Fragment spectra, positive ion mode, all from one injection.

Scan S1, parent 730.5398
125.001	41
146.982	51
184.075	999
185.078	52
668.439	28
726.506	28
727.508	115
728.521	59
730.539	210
C40H77NO8P+; most likely C40H76NO8P as [M+H]+. No structure assigned. This scan alone may not settle the call. Eluted at 10.5 min.
Annotated peaks: 125.001 C2H6O4P+; 184.075 C5H15NO4P+; 730.539 C40H77NO8P+ (precursor)

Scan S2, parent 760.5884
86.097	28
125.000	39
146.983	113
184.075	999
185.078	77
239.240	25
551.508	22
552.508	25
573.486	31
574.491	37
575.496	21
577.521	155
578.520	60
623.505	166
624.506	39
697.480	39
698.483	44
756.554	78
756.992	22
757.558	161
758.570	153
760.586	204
Probably PC 34:1, C42H82NO8P, as [M+H]+. Eluted at 10.7 min.
Annotated peaks: 184.075 C5H15NO4P+; 577.521 C37H69O4+; 578.520 C36H68NO4+; 760.586 C42H83NO8P+ (precursor)

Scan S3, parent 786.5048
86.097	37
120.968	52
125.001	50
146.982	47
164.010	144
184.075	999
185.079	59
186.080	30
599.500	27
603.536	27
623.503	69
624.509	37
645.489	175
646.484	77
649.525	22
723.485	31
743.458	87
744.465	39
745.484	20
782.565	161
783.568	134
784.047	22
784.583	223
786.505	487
Best ion formula, uncertain: C43H74NNaO8P+. Eluted at 10.8 min.
Annotated peaks: 146.982 C2H5NaO4P+; 164.010 C2H8NNaO4P+; 645.489 C41H66NaO4+; 786.505 C43H74NNaO8P+ (precursor)

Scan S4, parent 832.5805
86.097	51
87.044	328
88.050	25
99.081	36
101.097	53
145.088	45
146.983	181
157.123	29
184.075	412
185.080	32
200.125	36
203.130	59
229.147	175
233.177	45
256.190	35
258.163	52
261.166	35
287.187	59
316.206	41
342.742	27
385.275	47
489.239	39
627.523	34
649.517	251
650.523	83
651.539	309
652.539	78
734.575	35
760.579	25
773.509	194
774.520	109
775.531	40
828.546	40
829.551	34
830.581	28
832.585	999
C48H83NO8P+; most likely C48H82NO8P as [M+H]+. No structure assigned. This scan alone may not settle the call. Eluted at 11.1 min.
Annotated peaks: 86.097 C5H12N+; 87.044 C4H7O2+; 99.081 C6H11O+; 101.097 C6H13O+; 145.088 C7H13O3+; 157.123 C9H17O2+; 184.075 C5H15NO4P+; 203.130 C10H19O4+; 229.147 C12H21O4+; 233.177 C12H25O4+; 256.190 C14H26NO3+; 261.166 C20H21+; 287.187 C15H27O5+; 775.531 C45H76O8P+ (loss of C3H7N); 832.585 C48H83NO8P+ (precursor)

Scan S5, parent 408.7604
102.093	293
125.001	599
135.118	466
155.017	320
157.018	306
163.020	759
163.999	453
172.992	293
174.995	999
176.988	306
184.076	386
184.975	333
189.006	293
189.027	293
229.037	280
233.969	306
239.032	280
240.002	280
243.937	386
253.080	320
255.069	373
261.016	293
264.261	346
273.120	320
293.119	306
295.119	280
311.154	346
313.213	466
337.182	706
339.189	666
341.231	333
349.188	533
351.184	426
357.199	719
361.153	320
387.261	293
Low-mass fragments fit 135.118 C10H15+, 102.093 C5H12NO+. No confident formula. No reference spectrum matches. Eluted at 11.3 min.

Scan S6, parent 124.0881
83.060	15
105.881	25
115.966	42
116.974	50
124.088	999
Best ion formula, uncertain: C6H10N3+. This scan alone may not settle the call. Eluted at 11.8 min.

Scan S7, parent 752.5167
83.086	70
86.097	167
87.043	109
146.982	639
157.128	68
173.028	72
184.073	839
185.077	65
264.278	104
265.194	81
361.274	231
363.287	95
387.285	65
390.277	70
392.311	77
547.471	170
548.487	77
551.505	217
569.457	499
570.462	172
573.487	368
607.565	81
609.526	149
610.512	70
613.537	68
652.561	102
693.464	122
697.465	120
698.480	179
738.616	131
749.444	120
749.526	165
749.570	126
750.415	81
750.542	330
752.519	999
Low-mass fragments fit 87.043 C4H7O2+, 86.097 C5H12N+, 83.086 C6H11+. No confident formula. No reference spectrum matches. Eluted at 12.5 min.

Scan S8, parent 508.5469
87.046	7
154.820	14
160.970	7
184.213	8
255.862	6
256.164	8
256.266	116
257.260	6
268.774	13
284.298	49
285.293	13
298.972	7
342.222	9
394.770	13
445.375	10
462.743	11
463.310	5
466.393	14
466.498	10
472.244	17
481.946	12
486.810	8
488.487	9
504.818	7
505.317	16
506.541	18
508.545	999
Best ion formula, uncertain: C34H70NO+. Eluted at 13.0 min.
Ranked candidates for C34H69NO [M+H]+: N-octadecylhexadecanamide, CCCCCCCCCCCCCCCCCCNC(=O)CCCCCCCCCCCCCCC 21%; N-hexadecyloctadecan-1-imine oxide, CCCCCCCCCCCCCCCCCC=[N+]([O-])CCCCCCCCCCCCCCCC 8%; N-hexadecyloctadecanamide, CCCCCCCCCCCCCCCCCC(=O)NCCCCCCCCCCCCCCCC 6%; N-octadecan-9-ylhexadecanamide, CCCCCCCCCCCCCCCC(=O)NC(CCCCCCCC)CCCCCCCCC 5%; none of these 60%
Annotated peaks: 256.266 C16H34NO+; 284.298 C18H38NO+; 466.498 C31H64NO+ (loss of C3H6); 508.545 C34H70NO+ (precursor)

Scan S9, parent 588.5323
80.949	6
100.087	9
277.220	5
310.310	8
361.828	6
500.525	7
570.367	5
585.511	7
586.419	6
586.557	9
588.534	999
Best ion formula, uncertain: C36H71NNaO3+. Another ion of the same compound would help confirm this. Eluted at 13.1 min.

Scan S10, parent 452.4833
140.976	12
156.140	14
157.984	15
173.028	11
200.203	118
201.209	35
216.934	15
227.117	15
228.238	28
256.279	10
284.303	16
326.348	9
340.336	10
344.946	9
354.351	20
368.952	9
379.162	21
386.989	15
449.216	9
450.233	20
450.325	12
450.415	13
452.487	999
Tentatively N-octadecyldodecanamide, CCCCCCCCCCCCCCCCCCNC(=O)CCCCCCCCCCC or a related isomer (C30H61NO, [M+H]+). Eluted at 13.2 min.

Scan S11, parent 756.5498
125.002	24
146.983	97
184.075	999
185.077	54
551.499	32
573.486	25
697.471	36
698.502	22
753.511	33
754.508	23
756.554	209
C42H79NO8P+; most likely C42H78NO8P as [M+H]+. No structure assigned. Likely class: Glycerophospholipids. This scan alone may not settle the call. Eluted at 13.2 min.
Annotated peaks: 184.075 C5H15NO4P+; 756.554 C42H79NO8P+ (precursor)

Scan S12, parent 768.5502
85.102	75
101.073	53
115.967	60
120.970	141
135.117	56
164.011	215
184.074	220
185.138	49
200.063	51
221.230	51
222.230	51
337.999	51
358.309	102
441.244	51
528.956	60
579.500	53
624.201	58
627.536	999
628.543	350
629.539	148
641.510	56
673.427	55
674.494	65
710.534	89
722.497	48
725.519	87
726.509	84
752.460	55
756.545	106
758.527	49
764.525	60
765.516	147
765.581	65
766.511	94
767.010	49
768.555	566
Best ion formula, uncertain: C43H79NO8P+. Eluted at 13.4 min.
Annotated peaks: 85.102 C6H13+; 120.970 C2H2O4P+; 135.117 C10H15+; 164.011 C4H7NO4P+; 184.074 C5H15NO4P+; 441.244 C23H38O6P+; 579.500 C36H67O5+; 627.536 C41H71O4+; 628.543 C37H75NO4P+; 641.510 C41H70O3P+; 674.494 C40H69NO5P+ (loss of C3H10O3); 725.519 C41H74O8P+ (loss of C2H5N); 726.509 C40H73NO8P+ (loss of C3H6); 768.555 C43H79NO8P+ (precursor)

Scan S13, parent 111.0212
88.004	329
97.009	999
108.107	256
Best ion formula, uncertain: C2H8O3P+. Eluted at 14.1 min.

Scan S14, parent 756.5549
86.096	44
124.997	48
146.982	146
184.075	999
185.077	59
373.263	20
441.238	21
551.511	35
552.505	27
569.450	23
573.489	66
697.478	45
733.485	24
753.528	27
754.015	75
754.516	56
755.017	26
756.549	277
C42H79NO8P+; most likely C42H78NO8P as [M+H]+. No structure assigned. Eluted at 14.3 min.
Annotated peaks: 86.096 C5H12N+; 184.075 C5H15NO4P+; 573.489 C37H65O4+

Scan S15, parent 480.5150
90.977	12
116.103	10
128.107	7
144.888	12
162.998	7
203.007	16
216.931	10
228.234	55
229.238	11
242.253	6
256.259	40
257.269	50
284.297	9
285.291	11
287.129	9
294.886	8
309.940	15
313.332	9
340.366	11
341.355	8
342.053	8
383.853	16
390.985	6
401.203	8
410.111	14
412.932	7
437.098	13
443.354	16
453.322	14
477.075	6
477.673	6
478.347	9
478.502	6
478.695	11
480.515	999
Best ion formula, uncertain: C32H66NO+. Eluted at 14.4 min.

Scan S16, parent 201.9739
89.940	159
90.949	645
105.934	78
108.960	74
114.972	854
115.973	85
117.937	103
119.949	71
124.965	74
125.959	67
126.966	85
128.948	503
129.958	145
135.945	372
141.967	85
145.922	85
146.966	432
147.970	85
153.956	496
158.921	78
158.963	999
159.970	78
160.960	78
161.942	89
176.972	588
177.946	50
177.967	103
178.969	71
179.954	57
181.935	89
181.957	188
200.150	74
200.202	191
Likely inorganic or metal-containing ion. Eluted at 15.0 min.

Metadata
Species: Mus musculus
Mass spectrometer: Bruker impact HD (Q-TOF)
Preparation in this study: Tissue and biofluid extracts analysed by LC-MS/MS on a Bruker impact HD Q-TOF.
This injection: time: embryonic day 17.5; material: fetal brain; treatment: saline (vehicle control)
Dataset: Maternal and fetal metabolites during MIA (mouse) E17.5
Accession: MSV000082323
